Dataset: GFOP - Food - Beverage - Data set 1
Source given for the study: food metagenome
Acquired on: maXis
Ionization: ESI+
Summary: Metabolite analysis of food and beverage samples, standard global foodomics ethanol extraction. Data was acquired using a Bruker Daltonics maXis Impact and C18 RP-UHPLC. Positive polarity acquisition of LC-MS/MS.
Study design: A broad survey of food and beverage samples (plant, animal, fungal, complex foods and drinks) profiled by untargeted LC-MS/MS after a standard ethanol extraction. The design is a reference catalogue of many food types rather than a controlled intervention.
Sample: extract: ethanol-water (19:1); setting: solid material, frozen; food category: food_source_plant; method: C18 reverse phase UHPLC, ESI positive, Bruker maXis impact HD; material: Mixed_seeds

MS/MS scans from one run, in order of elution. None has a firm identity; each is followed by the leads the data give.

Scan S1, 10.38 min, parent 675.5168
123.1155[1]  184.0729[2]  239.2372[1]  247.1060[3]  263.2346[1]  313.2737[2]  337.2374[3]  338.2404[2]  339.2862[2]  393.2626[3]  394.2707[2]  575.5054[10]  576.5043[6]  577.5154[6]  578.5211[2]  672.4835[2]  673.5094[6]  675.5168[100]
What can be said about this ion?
Tentative composition C39H72NaO7+.
Fragment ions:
- 184.0729 C9H12O4+•
- 239.2372 C16H31O+
- 263.2346 C16H32NaO+
- 313.2737 C19H37O3+
- 337.2374 C20H33O4+
- 339.2862 C19H40NaO3+
- 394.2707 C23H38O5+•
- 575.5054 C37H67O4+
- 577.5154 C35H70NaO4+ (C4H2O3 lost)

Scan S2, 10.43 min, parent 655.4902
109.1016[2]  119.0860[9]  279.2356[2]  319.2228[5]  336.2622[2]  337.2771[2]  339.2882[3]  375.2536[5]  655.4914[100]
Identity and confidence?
Tentative composition C39H68NaO6+.
Fragment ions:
- 109.1016 C8H13+
- 119.0860 C9H11+
- 319.2228 C18H32NaO3+
- 375.2536 C23H35O4+
- 655.4914 C39H68NaO6+ precursor

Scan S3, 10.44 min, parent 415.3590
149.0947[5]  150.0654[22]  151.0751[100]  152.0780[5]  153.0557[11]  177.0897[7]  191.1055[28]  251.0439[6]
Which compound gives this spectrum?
Tentative composition C28H47O2+. A better scan would help confirm this. (p = 0.76).
Ranked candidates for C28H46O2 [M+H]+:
- CC(C)=CCCC(C)CCCC(C)CCCC1(C)CCc2cc(O)c(C)c(C)c2O1: 0.20
- CC(C)=CCCC(C)CCCC(C)CCCC1(C)CCc2c(C)c(O)cc(C)c2O1: 0.09
- something else: 0.71
Fragment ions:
- 151.0751 C9H11O2+
- 191.1055 C12H15O2+

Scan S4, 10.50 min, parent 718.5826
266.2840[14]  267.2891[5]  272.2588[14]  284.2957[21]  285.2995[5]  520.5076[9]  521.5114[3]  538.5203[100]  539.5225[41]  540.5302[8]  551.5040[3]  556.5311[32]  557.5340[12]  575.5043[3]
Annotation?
Probably HexCer 34:0;O3, C40H79NO9, as [M+H]+. (p = 0.77).
Fragment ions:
- 266.2840 C18H36N+
- 272.2588 C16H34NO2+
- 284.2957 C18H38NO+
- 520.5076 C34H66NO2+
- 538.5203 C34H68NO3+
- 556.5311 C34H70NO4+

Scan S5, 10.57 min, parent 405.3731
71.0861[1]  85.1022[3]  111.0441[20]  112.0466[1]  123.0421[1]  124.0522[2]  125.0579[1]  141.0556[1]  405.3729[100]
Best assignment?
[M+H]+ of C27H48O2; probably 5-henicosylbenzene-1,3-diol, CCCCCCCCCCCCCCCCCCCCCc1cc(O)cc(O)c1 or a near isomer. (p = 0.72).
Ranked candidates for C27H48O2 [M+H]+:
- 5-henicosylbenzene-1,3-diol, CCCCCCCCCCCCCCCCCCCCCc1cc(O)cc(O)c1: 0.72
- something else: 0.28
Fragment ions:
- 111.0441 C6H7O2+
- 405.3729 C27H49O2+ precursor

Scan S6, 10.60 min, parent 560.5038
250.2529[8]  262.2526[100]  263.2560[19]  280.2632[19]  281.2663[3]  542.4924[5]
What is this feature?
Tentatively the lipid Cer 36:4;O2 (C36H65NO3, [M+H]+). (p = 0.51).
Fragment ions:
- 250.2529 C17H32N+
- 262.2526 C18H32N+
- 280.2632 C18H34NO+
- 542.4924 C36H64NO2+ (H2O lost)

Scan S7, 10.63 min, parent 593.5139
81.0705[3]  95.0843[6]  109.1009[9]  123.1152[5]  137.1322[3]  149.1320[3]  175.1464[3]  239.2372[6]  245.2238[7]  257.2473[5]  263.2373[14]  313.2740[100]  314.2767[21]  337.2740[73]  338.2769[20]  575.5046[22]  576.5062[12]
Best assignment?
Tentative composition C37H69O5+.
Fragment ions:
- 109.1009 C8H13+
- 239.2372 C16H31O+
- 257.2473 C16H33O2+
- 263.2373 C18H31O+
- 313.2740 C19H37O3+
- 337.2740 C21H37O3+
- 575.5046 C37H67O4+ (H2O lost)

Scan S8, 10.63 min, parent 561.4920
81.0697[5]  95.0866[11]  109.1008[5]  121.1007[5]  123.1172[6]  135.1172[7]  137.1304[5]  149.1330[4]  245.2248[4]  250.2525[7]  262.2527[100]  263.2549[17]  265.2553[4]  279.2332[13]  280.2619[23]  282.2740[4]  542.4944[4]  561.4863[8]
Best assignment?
Low-mass fragments fit 135.1172 C10H15+, 123.1172 C9H15+, 81.0697 C6H9+.

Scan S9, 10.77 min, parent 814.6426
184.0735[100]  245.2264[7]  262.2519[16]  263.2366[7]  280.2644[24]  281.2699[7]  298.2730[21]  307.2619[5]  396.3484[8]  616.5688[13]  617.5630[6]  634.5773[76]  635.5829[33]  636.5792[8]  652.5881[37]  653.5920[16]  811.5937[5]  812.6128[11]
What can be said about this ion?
Neutral losses: C6H10O5 to 652.5881, C6H12O6 to 634.5773.

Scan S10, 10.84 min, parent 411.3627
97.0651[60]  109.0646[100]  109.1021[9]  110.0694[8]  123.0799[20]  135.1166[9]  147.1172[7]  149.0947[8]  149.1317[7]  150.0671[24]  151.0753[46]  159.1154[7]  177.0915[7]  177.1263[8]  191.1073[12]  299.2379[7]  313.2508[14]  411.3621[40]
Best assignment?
Ion C29H47O+, likely [M+H]+ of C29H46O; structure open. A better scan would help confirm this. (p = 0.91).
Ranked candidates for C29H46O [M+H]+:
- Stigmasta-4,22-dien-3-one, CCC(C=CC(C)C1CCC2C3CCC4=CC(=O)CCC4(C)C3CCC12C)C(C)C: 0.19
- C=C(CCC(C)C1CCC2C3CCC4=CC(=O)CCC4(C)C3CCC12C)C(C)CC: 0.03
- something else: 0.78
Fragment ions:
- 97.0651 C6H9O+
- 109.0646 C7H9O+
- 123.0799 C8H11O+
- 135.1166 C10H15+
- 147.1172 C11H15+
- 149.1317 C11H17+
- 177.1263 C12H17O+
- 299.2379 C21H31O+
- 313.2508 C22H33O+ (C7H14 lost)
- 411.3621 C29H47O+ precursor

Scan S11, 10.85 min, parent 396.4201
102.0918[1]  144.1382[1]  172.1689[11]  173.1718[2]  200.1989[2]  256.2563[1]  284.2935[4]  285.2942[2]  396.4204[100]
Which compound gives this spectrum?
Tentatively N-octyloctadecanamide, CCCCCCCCCCCCCCCCCC(=O)NCCCCCCCC or a related isomer (C26H53NO, [M+H]+). (p = 0.52).
Ranked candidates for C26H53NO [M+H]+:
- N-octyloctadecanamide, CCCCCCCCCCCCCCCCCC(=O)NCCCCCCCC: 0.13
- N-hexadecyldecanamide, CCCCCCCCCCCCCCCCNC(=O)CCCCCCCCC: 0.12
- 16-methyl-N-octylheptadecanamide, CCCCCCCCNC(=O)CCCCCCCCCCCCCCC(C)C: 0.07
- N,N-dioctyldecanamide, CCCCCCCCCC(=O)N(CCCCCCCC)CCCCCCCC: 0.04
- something else: 0.64
Fragment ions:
- 102.0918 C5H12NO+
- 144.1382 C8H18NO+
- 172.1689 C10H22NO+
- 284.2935 C18H38NO+
- 396.4204 C26H54NO+ precursor

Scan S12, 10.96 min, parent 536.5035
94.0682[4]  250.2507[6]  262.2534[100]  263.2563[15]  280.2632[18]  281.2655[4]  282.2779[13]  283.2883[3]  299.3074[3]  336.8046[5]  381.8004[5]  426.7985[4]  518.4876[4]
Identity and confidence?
Tentatively the lipid Cer 34:2;O2 (C34H65NO3, [M+H]+). Another ion of the same compound would help confirm this. (p = 0.56).
Fragment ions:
- 262.2534 C18H32N+
- 280.2632 C18H34NO+
- 282.2779 C18H36NO+

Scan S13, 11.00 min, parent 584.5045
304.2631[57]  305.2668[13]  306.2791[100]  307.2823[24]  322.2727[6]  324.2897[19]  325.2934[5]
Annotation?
Ion C38H66NO3+, likely [M+H]+ of C38H65NO3; structure open. Class: Fatty Acyls. (p = 0.84).
Ranked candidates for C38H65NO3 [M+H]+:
- CCC=CCC=CCC=CCCCCCCCC(=O)NCCOC(=O)CCCCCCCC=CCC=CCCCCC (in silico): 0.11
- something else: 0.89
Fragment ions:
- 304.2631 C20H34NO+
- 306.2791 C20H36NO+
- 322.2727 C20H36NO2+
- 324.2897 C20H38NO2+

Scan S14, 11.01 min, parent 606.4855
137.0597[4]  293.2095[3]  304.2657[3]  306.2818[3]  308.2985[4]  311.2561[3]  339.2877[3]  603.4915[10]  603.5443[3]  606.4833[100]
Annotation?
Tentative composition C38H65NNaO3+. Another ion of the same compound would help confirm this.

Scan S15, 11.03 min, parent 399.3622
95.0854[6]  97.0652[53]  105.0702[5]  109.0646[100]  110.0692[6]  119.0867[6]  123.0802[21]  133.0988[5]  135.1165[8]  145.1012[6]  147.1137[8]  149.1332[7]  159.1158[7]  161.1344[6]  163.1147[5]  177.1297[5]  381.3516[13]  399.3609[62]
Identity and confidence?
[M+H]+ of C28H46O; best candidate, uncertain: campest-4-en-3-one, CC(C)C(C)CCC(C)C1CCC2C3CCC4=CC(=O)CCC4(C)C3CCC12C. (p = 0.68).
Ranked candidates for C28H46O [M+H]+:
- campest-4-en-3-one, CC(C)C(C)CCC(C)C1CCC2C3CCC4=CC(=O)CCC4(C)C3CCC12C: 0.68
- CCC(C)CCCC(C)C1CCC2C3CCC4=CC(=O)CCC4(C)C3CCC12C: 0.03
- something else: 0.29
Fragment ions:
- 95.0854 C7H11+
- 97.0652 C6H9O+
- 105.0702 C8H9+
- 109.0646 C7H9O+
- 123.0802 C8H11O+
- 135.1165 C10H15+
- 145.1012 C11H13+
- 149.1332 C11H17+
- 159.1158 C12H15+
- 381.3516 C28H45+ (H2O lost)
- 399.3609 C28H47O+ precursor

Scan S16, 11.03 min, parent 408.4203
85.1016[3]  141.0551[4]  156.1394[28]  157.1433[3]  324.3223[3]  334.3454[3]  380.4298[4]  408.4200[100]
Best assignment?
The ion is C27H54NO+. A better scan would help confirm this.

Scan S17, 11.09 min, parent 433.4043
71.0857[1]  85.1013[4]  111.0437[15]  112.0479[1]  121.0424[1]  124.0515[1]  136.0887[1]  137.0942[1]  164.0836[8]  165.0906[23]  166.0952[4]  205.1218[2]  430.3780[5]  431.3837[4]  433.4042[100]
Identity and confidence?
[M+H]+ of C29H52O2; probably 5-Tricosyl-1,3-benzenediol, CCCCCCCCCCCCCCCCCCCCCCCc1cc(O)cc(O)c1 or a near isomer. Class: Phenols. (p = 0.73).
Ranked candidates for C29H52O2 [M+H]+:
- 5-Tricosyl-1,3-benzenediol, CCCCCCCCCCCCCCCCCCCCCCCc1cc(O)cc(O)c1: 0.73
- something else: 0.27
Fragment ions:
- 71.0857 C5H11+
- 85.1013 C6H13+
- 111.0437 C6H7O2+
- 165.0906 C10H13O2+
- 433.4042 C29H53O2+ precursor

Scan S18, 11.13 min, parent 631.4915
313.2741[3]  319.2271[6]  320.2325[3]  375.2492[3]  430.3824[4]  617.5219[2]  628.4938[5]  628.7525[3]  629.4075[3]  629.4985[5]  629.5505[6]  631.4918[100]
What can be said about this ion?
Tentative composition C37H68NaO6+.

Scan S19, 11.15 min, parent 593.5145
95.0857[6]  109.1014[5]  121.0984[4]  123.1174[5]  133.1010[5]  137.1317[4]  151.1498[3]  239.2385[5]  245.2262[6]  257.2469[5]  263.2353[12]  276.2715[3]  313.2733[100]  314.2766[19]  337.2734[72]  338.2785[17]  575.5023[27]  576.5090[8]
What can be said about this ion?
Tentative composition C37H69O5+.
Fragment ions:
- 95.0857 C7H11+
- 109.1014 C8H13+
- 123.1174 C9H15+
- 133.1010 C10H13+
- 245.2262 C18H29+
- 257.2469 C16H33O2+
- 263.2353 C18H31O+
- 313.2733 C19H37O3+
- 337.2734 C21H37O3+
- 575.5023 C37H67O4+ (H2O lost)

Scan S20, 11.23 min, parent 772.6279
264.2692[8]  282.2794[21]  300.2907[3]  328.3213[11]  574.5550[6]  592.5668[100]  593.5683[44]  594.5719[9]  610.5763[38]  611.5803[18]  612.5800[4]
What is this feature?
Ion C44H86NO9+, likely [M+H]+ of C44H85NO9; structure open. (p = 0.99).
Fragment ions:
- 264.2692 C18H34N+
- 282.2794 C18H36NO+
- 328.3213 C20H42NO2+
- 574.5550 C38H72NO2+
- 592.5668 C38H74NO3+
- 610.5763 C38H76NO4+

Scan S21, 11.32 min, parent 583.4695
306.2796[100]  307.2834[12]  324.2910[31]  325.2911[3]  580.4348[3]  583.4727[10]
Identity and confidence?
The ion is C36H64NaO4+. Another ion of the same compound would help confirm this. Much of the strong signal is not assigned to this ion.

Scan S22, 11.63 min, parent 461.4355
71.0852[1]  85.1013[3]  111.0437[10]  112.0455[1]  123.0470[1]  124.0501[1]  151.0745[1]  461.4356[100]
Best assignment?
Tentative composition C31H57O2+. A better scan would help confirm this. (p = 0.89).
Fragment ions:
- 71.0852 C5H11+
- 85.1013 C6H13+
- 111.0437 C6H7O2+
- 151.0745 C9H11O2+
- 461.4356 C31H57O2+ precursor

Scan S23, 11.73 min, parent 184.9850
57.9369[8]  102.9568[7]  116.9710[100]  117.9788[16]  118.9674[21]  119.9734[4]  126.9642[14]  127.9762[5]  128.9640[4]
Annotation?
Likely inorganic or metal-containing ion. (p = 0.80)

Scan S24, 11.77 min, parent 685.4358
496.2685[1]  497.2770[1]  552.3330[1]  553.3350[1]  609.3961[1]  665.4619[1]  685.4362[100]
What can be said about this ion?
Tentative composition C42H63NaO4P+. Another ion of the same compound would help confirm this.

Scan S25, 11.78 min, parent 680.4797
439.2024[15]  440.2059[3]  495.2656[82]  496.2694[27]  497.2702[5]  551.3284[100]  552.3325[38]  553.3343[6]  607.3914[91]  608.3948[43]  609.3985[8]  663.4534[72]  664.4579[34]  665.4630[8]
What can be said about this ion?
Likely Tris(2,4-di-tert-butylphenyl)phosphate, CC(C)(C)c1ccc(OP(=O)(Oc2ccc(C(C)(C)C)cc2C(C)(C)C)Oc2ccc(C(C)(C)C)cc2C(C)(C)C)c(C(C)(C)C)c1 (C42H63O4P, [M+NH4]+). Class: Organic phosphoric acids and derivatives. (p = 0.80).
Ranked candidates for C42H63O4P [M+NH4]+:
- Tris(2,4-di-tert-butylphenyl)phosphate, CC(C)(C)c1ccc(OP(=O)(Oc2ccc(C(C)(C)C)cc2C(C)(C)C)Oc2ccc(C(C)(C)C)cc2C(C)(C)C)c(C(C)(C)C)c1: 0.80
- something else: 0.20
Fragment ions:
- 439.2024 C26H32O4P+
- 495.2656 C30H40O4P+
- 551.3284 C34H48O4P+
- 607.3914 C38H56O4P+ (C4H11N lost)
- 663.4534 C42H64O4P+ (NH3 lost)
